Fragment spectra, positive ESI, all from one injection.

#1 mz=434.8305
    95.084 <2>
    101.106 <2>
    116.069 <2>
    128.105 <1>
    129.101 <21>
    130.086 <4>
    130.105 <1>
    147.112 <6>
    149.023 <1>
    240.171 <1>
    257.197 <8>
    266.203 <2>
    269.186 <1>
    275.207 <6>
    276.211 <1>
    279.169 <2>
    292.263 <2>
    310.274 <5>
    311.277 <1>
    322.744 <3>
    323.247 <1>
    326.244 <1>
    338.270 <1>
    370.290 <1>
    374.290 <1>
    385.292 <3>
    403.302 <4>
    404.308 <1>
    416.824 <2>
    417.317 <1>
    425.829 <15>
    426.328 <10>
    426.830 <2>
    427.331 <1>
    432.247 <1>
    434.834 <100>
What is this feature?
Small ions: 116.069 C5H10NO2+, 101.106 C5H13N2+. Retention time: 376 s.

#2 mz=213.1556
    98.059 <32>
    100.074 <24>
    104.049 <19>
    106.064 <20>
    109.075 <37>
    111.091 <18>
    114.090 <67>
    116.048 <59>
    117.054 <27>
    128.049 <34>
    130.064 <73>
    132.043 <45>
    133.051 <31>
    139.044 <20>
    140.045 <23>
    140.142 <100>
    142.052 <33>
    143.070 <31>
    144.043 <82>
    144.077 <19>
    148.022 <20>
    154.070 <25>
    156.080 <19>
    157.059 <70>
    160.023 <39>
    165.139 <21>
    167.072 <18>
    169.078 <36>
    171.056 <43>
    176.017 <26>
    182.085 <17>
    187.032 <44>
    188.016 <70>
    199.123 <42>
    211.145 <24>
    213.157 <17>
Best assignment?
C11H21N2O2+; most likely C11H20N2O2 as [M+H]+. No structure assigned. Much of the strong signal is not assigned to this ion. Retention time: 310 s.

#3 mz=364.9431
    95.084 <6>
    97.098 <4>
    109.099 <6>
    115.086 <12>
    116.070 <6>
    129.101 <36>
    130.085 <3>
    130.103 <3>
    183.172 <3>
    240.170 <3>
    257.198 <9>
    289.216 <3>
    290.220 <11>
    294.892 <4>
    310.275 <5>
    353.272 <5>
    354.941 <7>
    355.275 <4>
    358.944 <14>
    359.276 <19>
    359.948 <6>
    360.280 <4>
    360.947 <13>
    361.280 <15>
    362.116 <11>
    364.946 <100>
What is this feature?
Small ions: 116.070 C5H10NO2+, 115.086 C5H11N2O+. Retention time: 358 s.

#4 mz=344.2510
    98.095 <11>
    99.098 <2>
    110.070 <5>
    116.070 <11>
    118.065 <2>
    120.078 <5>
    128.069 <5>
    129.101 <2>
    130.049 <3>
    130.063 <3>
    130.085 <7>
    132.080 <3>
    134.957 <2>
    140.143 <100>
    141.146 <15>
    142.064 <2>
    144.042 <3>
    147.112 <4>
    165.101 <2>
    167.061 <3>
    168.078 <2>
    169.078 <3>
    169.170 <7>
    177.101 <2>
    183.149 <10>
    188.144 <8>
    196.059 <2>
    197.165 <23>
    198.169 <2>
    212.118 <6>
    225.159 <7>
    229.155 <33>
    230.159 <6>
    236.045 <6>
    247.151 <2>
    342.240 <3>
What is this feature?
Tentative composition C17H34N3O4+. A better scan would help confirm this. Retention time: 312 s.
Peak assignments: 98.095 C6H12N+; 110.070 C5H8N3+; 116.070 C5H10NO2+; 120.078 C8H10N+; 128.069 C6H10NO2+; 130.085 C6H12NO2+; 140.143 C9H18N+; 147.112 C6H15N2O2+ (C11H19NO2 lost); 169.170 C10H21N2+ (C7H13NO4 lost); 183.149 C10H19N2O+ (C7H15NO3 lost); 188.144 C13H18N+ (C4H16N2O4 lost); 197.165 C11H21N2O+ (C6H13NO3 lost); 225.159 C12H21N2O2+ (C5H13NO2 lost)

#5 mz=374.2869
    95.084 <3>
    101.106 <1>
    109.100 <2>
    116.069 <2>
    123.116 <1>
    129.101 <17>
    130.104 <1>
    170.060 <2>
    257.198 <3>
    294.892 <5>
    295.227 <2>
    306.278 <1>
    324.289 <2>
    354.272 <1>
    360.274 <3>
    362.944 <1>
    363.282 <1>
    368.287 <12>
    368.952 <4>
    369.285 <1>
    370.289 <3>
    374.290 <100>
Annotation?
Small ions: 116.069 C5H10NO2+, 101.106 C5H13N2+. Retention time: 363 s.

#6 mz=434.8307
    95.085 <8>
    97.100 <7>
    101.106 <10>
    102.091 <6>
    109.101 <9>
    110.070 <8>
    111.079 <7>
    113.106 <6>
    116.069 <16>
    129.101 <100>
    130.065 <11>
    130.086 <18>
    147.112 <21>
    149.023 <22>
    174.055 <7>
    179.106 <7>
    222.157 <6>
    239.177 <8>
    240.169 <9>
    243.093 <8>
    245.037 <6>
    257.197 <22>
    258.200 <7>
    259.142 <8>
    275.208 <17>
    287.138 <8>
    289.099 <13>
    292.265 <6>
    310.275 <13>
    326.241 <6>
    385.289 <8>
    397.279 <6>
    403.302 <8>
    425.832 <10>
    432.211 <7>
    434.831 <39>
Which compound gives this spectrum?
Small ions: 116.069 C5H10NO2+, 113.106 C6H13N2+, 101.106 C5H13N2+, 97.100 C7H13+. Retention time: 386 s.

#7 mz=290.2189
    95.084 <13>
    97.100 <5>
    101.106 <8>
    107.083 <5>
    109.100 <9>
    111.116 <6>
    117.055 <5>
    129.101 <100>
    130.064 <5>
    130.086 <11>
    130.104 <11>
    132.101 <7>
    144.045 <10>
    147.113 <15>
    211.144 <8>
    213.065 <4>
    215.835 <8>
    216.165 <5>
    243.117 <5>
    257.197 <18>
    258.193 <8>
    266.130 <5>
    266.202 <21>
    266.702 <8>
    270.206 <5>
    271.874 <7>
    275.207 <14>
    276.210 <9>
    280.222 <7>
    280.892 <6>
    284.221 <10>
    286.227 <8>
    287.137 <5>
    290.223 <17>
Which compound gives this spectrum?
Small ions: 111.116 C8H15+, 101.106 C5H13N2+, 97.100 C7H13+. Retention time: 380 s.

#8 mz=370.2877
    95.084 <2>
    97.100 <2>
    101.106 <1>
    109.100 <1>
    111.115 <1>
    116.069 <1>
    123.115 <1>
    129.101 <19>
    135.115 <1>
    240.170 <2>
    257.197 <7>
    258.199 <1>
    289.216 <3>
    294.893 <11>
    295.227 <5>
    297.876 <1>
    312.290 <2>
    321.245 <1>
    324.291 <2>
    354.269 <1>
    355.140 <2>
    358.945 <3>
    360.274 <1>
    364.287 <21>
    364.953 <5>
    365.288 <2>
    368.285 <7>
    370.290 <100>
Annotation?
Small ions: 116.069 C5H10NO2+, 111.115 C8H15+, 101.106 C5H13N2+, 97.100 C7H13+. Retention time: 374 s.

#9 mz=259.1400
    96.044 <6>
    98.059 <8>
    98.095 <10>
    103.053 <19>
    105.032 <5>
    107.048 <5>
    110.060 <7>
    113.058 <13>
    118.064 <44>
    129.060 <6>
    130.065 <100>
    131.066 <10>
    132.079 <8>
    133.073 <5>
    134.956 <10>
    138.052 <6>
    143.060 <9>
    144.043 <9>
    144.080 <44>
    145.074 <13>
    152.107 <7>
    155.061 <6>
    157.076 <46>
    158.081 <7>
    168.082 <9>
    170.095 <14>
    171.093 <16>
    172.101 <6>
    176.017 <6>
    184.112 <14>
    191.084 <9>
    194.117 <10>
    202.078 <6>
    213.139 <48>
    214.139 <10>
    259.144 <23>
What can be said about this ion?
Formula candidates: C15H19N2O2+, score 0.18. Small ions: 98.095 C6H12N+. Retention time: 322 s.

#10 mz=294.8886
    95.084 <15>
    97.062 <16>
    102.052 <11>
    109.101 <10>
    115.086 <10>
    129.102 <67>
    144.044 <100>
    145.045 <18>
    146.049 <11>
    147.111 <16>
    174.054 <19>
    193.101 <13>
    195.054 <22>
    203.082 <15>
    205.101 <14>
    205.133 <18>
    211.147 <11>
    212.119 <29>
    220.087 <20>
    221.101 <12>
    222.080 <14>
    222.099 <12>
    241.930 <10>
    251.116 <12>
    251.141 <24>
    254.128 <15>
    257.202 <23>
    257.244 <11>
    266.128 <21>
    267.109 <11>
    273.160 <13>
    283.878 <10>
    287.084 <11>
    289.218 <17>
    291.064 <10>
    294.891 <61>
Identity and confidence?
No confident match or formula. Retention time: 369 s.

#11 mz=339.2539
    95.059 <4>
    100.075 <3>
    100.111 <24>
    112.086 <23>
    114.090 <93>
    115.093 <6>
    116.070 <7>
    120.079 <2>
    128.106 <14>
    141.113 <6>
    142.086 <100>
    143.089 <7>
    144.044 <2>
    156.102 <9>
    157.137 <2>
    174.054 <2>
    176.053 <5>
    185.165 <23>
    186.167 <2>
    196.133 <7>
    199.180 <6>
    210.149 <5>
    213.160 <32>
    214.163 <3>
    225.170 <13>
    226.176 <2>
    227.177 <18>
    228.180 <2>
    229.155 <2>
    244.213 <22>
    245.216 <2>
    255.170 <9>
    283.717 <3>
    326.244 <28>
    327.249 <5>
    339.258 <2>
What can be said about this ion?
Small ions: 116.070 C5H10NO2+, 100.111 C6H14N+. Retention time: 320 s.

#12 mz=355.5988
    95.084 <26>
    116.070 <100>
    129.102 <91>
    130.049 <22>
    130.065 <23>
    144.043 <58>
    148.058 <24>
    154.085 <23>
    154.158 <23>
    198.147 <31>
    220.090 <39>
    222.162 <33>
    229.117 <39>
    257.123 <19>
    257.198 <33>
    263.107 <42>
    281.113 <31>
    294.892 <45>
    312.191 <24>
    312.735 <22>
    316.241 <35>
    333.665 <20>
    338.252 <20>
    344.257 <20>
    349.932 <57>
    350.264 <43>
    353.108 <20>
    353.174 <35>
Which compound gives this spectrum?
Small ions: 154.158 C10H20N+, 116.070 C5H10NO2+. Retention time: 364 s.

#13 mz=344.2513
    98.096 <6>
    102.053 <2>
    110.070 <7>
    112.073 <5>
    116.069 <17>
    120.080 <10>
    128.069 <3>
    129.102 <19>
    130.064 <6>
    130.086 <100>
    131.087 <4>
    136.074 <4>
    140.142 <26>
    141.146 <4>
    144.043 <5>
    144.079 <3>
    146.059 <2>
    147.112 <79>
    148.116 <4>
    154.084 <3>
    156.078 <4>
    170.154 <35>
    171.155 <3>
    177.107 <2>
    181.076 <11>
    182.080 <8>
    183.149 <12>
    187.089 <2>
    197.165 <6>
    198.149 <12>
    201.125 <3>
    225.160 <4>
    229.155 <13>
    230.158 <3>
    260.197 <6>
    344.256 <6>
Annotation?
C17H34N3O4+; most likely C17H33N3O4 as [M+H]+. No structure assigned. Retention time: 300 s.
Peak assignments: 98.096 C6H12N+; 110.070 C5H8N3+; 112.073 C6H10NO+; 116.069 C5H10NO2+; 120.080 C8H10N+; 130.064 C9H8N+; 130.086 C6H12NO2+; 140.142 C9H18N+; 144.043 C9H6NO+; 147.112 C6H15N2O2+ (C11H19NO2 lost); 170.154 C10H20NO+ (C7H14N2O3 lost); 182.080 C9H12NO3+ (C8H22N2O lost); 183.149 C10H19N2O+ (C7H15NO3 lost); 197.165 C11H21N2O+ (C6H13NO3 lost); 198.149 C11H20NO2+ (C6H14N2O2 lost); 229.155 C11H21N2O3+ (C6H13NO lost); 344.256 C17H34N3O4+ (precursor)

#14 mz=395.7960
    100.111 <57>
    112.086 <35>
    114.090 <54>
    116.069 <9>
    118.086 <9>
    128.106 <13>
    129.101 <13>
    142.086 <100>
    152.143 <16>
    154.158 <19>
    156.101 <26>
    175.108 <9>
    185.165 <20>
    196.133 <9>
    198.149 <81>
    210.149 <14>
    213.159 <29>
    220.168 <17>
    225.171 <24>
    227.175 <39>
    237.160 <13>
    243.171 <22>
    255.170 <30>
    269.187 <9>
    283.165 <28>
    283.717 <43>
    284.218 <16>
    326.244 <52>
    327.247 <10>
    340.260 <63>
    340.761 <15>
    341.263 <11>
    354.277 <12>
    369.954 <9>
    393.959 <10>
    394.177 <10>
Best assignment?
Small ions: 154.158 C10H20N+, 118.086 C5H12NO2+, 116.069 C5H10NO2+, 100.111 C6H14N+. Retention time: 359 s.

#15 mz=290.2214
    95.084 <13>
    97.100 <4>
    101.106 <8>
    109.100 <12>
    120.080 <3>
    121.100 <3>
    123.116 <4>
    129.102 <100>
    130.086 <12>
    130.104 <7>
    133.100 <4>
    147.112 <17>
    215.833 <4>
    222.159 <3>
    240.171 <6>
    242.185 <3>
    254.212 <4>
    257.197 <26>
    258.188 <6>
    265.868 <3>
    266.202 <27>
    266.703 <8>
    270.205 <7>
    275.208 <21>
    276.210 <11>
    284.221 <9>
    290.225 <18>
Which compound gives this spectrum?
Formula candidates: C17H28N3O+, score 0.22. Small ions: 101.106 C5H13N2+. Retention time: 375 s.

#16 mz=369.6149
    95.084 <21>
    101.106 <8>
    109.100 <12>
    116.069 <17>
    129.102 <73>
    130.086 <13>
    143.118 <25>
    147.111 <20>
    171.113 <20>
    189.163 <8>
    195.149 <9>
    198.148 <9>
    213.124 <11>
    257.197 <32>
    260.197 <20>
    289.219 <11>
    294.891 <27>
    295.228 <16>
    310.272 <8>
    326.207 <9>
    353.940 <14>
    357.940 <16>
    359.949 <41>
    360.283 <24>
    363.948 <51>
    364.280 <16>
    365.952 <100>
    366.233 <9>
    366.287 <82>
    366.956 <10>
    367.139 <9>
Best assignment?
Small ions: 116.069 C5H10NO2+, 101.106 C5H13N2+. Retention time: 355 s.

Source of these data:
Organism: Photorhabdus or Xenorhabdus
Instrument: impact
Preparation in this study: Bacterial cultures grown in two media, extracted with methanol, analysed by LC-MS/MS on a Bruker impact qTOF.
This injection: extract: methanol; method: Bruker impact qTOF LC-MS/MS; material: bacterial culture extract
Title: PhotoXeno Thai screen
Accession: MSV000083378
